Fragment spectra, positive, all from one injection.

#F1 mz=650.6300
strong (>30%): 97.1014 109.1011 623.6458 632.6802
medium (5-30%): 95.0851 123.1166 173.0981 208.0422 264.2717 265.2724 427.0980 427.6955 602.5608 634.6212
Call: Small ions: 123.1166 C9H15+, 109.1011 C8H13+, 97.1014 C7H13+, 95.0851 C7H11+. tR 64.2 min.

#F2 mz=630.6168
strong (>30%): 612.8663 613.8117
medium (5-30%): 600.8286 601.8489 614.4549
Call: Ion formula C42H80NO2+; adduct and structure open. A better scan would help confirm this. Much of the strong signal is not assigned to this ion. tR 64.2 min.

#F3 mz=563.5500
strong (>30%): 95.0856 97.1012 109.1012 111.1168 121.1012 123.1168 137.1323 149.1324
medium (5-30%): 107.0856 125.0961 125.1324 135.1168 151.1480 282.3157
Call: Likely formula C36H70N2O2 ([M+H]+, ion C36H71N2O2+). tR 64.2 min.

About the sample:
Organism or sample type: Homo sapiens
MS platform: LTQ Orbitrap Velos
Preparation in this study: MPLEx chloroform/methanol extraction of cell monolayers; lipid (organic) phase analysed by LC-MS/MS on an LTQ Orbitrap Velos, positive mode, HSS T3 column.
Material: primary human airway epithelial cells
Treatment: mock infection
Method: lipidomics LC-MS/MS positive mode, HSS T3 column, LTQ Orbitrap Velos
Time: 24 h
Data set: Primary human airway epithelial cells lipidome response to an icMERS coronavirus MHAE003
